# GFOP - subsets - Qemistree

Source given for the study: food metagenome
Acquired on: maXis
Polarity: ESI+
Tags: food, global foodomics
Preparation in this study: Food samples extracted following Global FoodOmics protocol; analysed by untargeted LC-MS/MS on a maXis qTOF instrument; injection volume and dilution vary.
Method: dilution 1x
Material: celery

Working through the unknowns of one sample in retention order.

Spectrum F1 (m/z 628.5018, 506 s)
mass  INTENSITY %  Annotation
89.059  46  C4H9O2+
133.085  100  C6H13O3+
134.088  19
177.114  40  C11H15NO+•
283.179  20
415.258  86
416.262  22
625.036  32
628.493  20  C32H70NO10+ (precursor)
Annotation: Ion formula probably C32H70NO10+. Class: Organooxygen compounds. (p = 0.80)

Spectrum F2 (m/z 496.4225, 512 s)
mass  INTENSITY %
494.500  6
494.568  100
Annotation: Ion formula probably C26H58NO7+. This scan alone may not settle the call. Some main peaks are unassigned, so the spectrum may be mixed.

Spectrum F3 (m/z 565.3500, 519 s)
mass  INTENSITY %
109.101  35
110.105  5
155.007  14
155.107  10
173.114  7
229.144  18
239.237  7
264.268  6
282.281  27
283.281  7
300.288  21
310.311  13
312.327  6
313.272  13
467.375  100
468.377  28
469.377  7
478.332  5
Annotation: Fragments with one fitting formula: 155.107 C9H15O2+, 109.101 C8H13+.

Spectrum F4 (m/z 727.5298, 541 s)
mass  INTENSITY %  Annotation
95.086  8  C7H11+
121.100  8  C9H13+
123.117  7  C9H15+
135.113  9
148.994  18
151.112  8
155.009  8  C3H8O5P+
175.147  9  C13H19+
183.037  10
263.237  15  C18H31O+
265.245  13
277.214  12  C18H29O2+
337.272  13  C21H37O3+
491.377  8
552.506  46
553.505  9
599.444  7  C34H64O6P+
599.505  53
600.503  19
601.518  100  C39H69O4+
602.521  51  C39H70O4+•
603.536  26  C39H71O4+
604.527  10
613.480  41
614.488  13  C39H66O5+•
629.443  56
630.443  22
724.498  9
Annotation: Ion formula probably C41H76O8P+. (p = 0.73).
Structure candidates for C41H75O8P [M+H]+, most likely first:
  CCC=CCC=CCC=CCCCCCCCC(=O)OC(COC(=O)CCCCCCCCCCCCCCCCC)COP(=O)(O)OCC, p=0.30
  CCCCCC=CCC=CCCCCCCCCCC(=O)OC(COC(=O)CCCCCCCC=CCCCCCC)COP(=O)(O)OCC, p=0.11
  none of these, p=0.59

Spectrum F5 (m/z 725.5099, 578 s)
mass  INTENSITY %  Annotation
95.085  8  C7H11+
123.117  7  C9H15+
135.119  8
148.996  99
149.132  6  C11H17+
167.008  7
183.042  10  C12H7O2+
247.242  7  C18H31+
265.252  19  C18H33O+
337.271  6  C21H37O3+
339.289  14  C21H39O3+
469.273  7
551.503  39  C35H67O4+
552.509  17
575.505  6
577.517  31  C37H69O4+
578.520  13
579.526  7
597.485  10
599.501  56  C39H67O4+
600.506  36  C39H68O4+•
601.519  49  C39H69O4+
602.528  13  C39H70O4+•
603.534  100  C39H71O4+
604.538  18
723.495  14
723.603  11
725.510  73  C41H74O8P+ (precursor)
Annotation: Likely formula C41H73O8P ([M+H]+, ion C41H74O8P+). This scan alone may not settle the call. (p = 0.89).
Structure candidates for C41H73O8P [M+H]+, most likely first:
  CCCCCC=CCC=CCCCCCCCC(=O)OCC(COP(=O)(O)OCC)OC(=O)CCCCCCCC=CCC=CCCCCC, p=0.30
  CCC=CCC=CCC=CCCCCCCCCCC(=O)OC(COC(=O)CCCCCCCC=CCCCCCC)COP(=O)(O)OCC, p=0.07
  none of these, p=0.63

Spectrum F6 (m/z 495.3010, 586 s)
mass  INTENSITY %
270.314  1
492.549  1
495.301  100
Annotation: Ion formula probably C33H39N2O2+. This scan alone may not settle the call.

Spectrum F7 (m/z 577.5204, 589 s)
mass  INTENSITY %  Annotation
81.069  7  C6H9+
83.087  4
93.071  6
95.085  13  C7H11+
97.100  6  C7H13+
107.085  8  C8H11+
109.100  8  C8H13+
111.118  5
121.099  7
123.116  7  C9H15+
135.117  20  C10H15+
163.147  4  C12H19+
239.238  15
247.242  6  C18H31+
265.251  8  C18H33O+
575.509  14
577.518  100  C37H69O4+ (precursor)
Annotation: Ion formula probably C37H69O4+.

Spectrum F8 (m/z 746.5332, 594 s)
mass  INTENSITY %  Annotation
109.101  9  C8H13+
135.118  13
148.997  99
149.132  8  C11H17+
183.042  7  C12H7O2+
184.072  12  C5H15NO4P+
195.002  34
239.235  7  C16H31O+
247.244  11
265.253  14  C18H33O+
266.256  7
339.287  13  C21H39O3+
469.269  17
505.331  7
551.496  8
575.502  7  C37H67O4+
577.519  89  C37H69O4+
578.520  20
601.519  19  C39H69O4+
602.526  12  C35H73NO4P+
603.536  100
604.542  40
605.544  20
621.487  12
622.484  7
623.499  16  C34H72O7P+
624.507  9  C37H71NO4P+
625.516  42  C34H74O7P+
Annotation: Ion formula probably C40H77NO9P+. (p = 0.60)
